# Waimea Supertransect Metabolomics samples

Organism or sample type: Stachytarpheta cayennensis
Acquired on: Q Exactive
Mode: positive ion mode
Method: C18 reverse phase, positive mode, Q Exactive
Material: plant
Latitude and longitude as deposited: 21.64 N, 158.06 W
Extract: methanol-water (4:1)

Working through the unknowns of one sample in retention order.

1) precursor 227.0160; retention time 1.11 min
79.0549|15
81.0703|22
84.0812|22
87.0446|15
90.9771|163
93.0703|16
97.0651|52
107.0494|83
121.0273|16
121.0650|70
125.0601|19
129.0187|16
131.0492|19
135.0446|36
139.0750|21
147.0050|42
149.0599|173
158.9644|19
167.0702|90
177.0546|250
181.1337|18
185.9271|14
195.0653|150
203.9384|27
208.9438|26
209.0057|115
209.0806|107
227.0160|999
Neutral losses: H2O to 209.0057. Best ion formula, uncertain: C7H8NaO7+.

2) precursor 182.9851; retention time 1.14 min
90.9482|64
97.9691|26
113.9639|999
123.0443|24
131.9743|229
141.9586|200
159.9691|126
Reads as inorganic or metal-containing ion.

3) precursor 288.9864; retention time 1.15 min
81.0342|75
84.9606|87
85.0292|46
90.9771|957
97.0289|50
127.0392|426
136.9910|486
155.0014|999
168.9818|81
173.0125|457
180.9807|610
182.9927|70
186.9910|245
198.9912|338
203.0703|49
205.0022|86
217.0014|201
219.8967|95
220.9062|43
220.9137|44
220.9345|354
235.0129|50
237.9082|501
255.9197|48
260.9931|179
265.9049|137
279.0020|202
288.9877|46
Neutral losses: CO to 260.9931. Small ions: 97.0289 C5H5O2+, 81.0342 C5H5O+. No confident formula. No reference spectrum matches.

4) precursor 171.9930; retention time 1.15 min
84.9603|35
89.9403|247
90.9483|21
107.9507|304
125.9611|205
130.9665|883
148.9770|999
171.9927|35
Reads as inorganic or metal-containing ion.

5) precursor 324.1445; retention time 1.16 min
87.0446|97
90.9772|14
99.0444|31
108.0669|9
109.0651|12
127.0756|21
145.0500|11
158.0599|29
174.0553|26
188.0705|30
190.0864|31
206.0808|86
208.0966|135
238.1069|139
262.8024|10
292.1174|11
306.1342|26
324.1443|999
Neutral losses: H2O to 306.1342. Best ion formula, uncertain: C16H22NO6+. This scan alone may not settle the call.

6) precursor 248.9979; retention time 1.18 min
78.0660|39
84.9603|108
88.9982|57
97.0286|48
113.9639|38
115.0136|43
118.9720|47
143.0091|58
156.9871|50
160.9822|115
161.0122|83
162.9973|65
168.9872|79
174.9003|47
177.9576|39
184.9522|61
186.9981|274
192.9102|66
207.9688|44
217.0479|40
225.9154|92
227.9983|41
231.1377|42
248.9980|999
Reads as inorganic or metal-containing ion. This scan alone may not settle the call.

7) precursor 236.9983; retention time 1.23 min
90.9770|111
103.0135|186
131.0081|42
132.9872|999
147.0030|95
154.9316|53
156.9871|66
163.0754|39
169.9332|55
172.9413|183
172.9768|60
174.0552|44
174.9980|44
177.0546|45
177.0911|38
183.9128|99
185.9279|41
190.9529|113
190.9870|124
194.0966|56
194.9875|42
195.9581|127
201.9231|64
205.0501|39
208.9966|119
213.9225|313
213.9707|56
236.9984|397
Reads as inorganic or metal-containing ion.

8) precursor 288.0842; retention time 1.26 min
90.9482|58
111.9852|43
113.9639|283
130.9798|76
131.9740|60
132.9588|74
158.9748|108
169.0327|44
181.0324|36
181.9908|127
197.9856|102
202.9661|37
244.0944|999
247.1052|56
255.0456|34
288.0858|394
Neutral losses: CO2 to 244.0944. Best ion formula, uncertain: C13H15NNaO5+. Another ion of the same compound would help confirm this.

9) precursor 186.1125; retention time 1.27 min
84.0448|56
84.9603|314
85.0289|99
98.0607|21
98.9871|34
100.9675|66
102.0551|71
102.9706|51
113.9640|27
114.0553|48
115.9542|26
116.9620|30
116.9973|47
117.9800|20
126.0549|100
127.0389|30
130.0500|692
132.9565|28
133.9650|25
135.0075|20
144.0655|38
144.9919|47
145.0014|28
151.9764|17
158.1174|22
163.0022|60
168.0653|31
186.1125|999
Neutral losses: C4H8 to 130.0500. Assigned ions: 130.0500 C5H8NO3+, 126.0549 C6H8NO2+, 114.0553 C5H8NO2+, 102.0551 C4H8NO2+, 85.0289 C4H5O2+, 84.0448 C4H6NO+. Best ion formula, uncertain: C9H16NO3+.

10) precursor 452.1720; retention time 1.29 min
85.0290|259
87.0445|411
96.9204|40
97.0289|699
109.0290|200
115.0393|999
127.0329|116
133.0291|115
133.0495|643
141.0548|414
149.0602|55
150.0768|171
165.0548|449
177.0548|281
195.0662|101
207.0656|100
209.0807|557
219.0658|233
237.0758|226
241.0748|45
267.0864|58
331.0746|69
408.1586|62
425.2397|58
Small ions: 141.0548 C7H9O3+, 115.0393 C5H7O3+, 97.0289 C5H5O2+, 87.0445 C4H7O2+, 85.0290 C4H5O2+. No confident formula. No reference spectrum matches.

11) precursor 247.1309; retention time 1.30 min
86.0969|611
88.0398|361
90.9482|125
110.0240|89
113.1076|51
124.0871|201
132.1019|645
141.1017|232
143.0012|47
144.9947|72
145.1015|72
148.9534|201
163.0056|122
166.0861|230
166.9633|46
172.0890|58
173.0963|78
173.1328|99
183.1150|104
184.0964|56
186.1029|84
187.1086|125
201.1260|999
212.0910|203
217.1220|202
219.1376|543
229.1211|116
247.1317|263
Neutral losses: H2O to 229.1211, CO to 219.1376, CH2O to 217.1220, CH2O2 to 201.1260. Small ions: 124.0871 C6H10N3+, 113.1076 C6H13N2+, 88.0398 C3H6NO2+, 86.0969 C5H12N+. No confident formula. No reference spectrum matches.

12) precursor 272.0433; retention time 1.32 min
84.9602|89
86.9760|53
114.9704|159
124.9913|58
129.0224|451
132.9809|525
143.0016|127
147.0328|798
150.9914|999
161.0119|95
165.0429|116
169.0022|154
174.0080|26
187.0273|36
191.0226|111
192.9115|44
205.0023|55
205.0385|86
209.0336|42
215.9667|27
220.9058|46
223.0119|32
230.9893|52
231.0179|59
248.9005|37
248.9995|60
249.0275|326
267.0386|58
Likely calcium adduct ion: CaC9H14NO6+.

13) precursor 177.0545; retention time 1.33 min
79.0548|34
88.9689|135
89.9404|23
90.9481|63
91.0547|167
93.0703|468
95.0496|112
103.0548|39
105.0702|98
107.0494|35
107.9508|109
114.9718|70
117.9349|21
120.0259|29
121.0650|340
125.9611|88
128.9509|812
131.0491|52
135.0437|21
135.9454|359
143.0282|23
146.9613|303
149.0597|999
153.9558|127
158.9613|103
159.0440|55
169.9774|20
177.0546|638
Neutral losses: CO to 149.0597, C3H2O3 to 91.0547. Peaks explained: 149.0597 C9H9O2+, 121.0650 C8H9O+, 93.0703 C7H9+, 91.0547 C7H7+. Best ion formula, uncertain: C10H9O3+.

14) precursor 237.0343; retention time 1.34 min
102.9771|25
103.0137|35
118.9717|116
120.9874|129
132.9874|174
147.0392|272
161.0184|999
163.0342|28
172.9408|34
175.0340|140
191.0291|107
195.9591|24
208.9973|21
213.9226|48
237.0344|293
Reads as inorganic or metal-containing ion. This scan alone may not settle the call.

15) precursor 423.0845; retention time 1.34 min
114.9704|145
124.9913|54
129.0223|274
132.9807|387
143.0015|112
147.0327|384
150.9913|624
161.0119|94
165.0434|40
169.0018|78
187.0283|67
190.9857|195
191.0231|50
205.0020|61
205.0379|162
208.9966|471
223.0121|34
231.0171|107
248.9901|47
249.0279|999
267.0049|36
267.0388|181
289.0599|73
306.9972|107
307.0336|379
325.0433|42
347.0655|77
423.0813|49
Reads as metal adduct ion.

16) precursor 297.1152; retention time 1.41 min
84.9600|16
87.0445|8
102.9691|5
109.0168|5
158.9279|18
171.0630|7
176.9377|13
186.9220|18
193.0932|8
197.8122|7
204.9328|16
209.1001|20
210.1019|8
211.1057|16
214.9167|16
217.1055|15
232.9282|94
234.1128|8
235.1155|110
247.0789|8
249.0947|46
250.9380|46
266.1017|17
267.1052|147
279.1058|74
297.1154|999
Neutral losses: H2O to 279.1058, CH2O to 267.1052. Best ion formula, uncertain: C14H18NO6+. The selected precursor is its M+1 isotope peak.

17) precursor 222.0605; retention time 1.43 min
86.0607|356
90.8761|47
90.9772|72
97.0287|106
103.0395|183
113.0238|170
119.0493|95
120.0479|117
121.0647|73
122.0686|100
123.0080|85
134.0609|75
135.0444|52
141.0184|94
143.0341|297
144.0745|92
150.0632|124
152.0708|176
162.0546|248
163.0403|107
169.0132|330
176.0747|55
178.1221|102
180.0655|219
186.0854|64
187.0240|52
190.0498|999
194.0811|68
Composition C7H12NO7+; not identified further. This scan alone may not settle the call.

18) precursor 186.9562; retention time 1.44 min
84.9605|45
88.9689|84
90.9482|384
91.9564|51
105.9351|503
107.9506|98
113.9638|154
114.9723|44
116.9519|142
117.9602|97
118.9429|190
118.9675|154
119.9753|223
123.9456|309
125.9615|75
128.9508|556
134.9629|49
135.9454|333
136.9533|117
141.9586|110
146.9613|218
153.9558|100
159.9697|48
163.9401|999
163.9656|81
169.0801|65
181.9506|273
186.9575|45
Reads as inorganic or metal-containing ion.

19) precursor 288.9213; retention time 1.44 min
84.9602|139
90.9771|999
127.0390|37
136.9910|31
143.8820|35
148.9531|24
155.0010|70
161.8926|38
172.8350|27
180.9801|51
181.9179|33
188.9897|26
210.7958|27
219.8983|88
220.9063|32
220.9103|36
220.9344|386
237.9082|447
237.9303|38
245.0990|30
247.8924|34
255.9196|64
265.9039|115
Reads as inorganic or metal-containing ion.
